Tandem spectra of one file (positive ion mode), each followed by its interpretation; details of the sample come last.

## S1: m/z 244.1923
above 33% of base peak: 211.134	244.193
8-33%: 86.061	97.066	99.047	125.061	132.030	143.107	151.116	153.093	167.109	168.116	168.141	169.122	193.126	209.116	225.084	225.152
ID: Fragments with one fitting formula: 143.107 C8H15O2+. Eluted at 130 s.

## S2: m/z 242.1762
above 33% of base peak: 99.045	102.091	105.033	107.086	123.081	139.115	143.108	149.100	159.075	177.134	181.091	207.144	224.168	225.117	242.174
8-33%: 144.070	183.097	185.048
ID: Fragments with one fitting formula: 123.081 C8H11O+, 107.086 C8H11+, 102.091 C5H12NO+. Eluted at 118 s.

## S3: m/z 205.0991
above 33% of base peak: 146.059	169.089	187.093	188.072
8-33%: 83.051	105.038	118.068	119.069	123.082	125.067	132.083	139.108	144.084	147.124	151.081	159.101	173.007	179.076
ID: Losses from the precursor: NH3 to 188.072. Eluted at 87 s.

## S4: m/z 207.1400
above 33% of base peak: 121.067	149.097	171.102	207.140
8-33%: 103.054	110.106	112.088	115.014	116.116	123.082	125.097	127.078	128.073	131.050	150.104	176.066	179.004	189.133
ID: Unassigned. Eluted at 145 s.

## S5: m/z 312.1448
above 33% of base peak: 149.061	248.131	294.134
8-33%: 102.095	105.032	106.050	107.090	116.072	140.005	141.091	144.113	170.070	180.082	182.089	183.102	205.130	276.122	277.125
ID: Best ion formula, uncertain: C15H22NO6+. Some main peaks are unassigned, so the spectrum may be mixed. Eluted at 64 s.

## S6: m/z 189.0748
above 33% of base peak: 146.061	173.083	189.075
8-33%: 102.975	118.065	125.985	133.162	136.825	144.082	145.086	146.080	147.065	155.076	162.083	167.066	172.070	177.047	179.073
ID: Fragments with one fitting formula: 118.065 C8H8N+. Eluted at 72 s.

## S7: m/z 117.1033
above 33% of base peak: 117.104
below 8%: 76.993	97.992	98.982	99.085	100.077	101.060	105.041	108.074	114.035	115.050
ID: Losses from the precursor: NH3 to 100.077. Eluted at 48 s.

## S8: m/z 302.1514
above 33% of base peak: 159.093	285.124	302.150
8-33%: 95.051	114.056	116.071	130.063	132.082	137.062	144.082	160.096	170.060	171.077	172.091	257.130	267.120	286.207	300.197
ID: Best ion formula, uncertain: C16H20N3O3+. Eluted at 146 s.

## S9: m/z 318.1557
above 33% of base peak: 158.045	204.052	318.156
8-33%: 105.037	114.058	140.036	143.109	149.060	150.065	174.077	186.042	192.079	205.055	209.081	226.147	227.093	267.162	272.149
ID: Losses from the precursor: CH2O2 to 272.149. Eluted at 138 s.

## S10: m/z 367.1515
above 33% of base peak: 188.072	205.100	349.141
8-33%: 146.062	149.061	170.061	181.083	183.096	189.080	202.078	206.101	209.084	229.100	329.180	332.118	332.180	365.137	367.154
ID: Best ion formula, uncertain: C17H23N2O7+. This spectrum alone may not be enough to confirm it. Eluted at 63 s.

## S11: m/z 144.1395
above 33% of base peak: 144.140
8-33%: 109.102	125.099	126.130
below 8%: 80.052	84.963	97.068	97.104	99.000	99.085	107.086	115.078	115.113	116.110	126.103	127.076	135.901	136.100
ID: Losses from the precursor: H2O + NH3 to 109.102. Eluted at 123 s.

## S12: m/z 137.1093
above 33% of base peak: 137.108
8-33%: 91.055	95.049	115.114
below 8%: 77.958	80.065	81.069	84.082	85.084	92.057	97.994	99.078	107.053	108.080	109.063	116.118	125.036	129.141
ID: Fragments with one fitting formula: 91.055 C7H7+. Possible markers: 91.055 (benzyl or tropylium). Eluted at 93 s.

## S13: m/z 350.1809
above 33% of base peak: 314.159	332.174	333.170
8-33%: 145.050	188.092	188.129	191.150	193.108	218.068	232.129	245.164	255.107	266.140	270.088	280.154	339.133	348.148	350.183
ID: Best ion formula, uncertain: C15H28NO8+. This scan alone may not settle the call. Eluted at 113 s.

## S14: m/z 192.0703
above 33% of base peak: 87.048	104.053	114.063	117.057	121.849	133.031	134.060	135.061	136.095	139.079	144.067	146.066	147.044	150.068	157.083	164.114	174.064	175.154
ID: Losses from the precursor: CH4S to 144.067. Eluted at 75 s.

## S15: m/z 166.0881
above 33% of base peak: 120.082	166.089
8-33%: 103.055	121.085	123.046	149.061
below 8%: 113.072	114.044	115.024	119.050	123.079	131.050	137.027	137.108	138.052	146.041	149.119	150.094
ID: Losses from the precursor: CH2O2 to 120.082. Fragments with one fitting formula: 103.055 C8H7+. Eluted at 47 s.

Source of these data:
Source: Homo sapiens
Instrument: maXis
Preparation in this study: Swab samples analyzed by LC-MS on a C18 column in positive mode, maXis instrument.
Method: C18 column, positive mode, maXis
Material: swab, mouth
Study: Surferbiome London
Keywords: surferbiome, american gut
Accession: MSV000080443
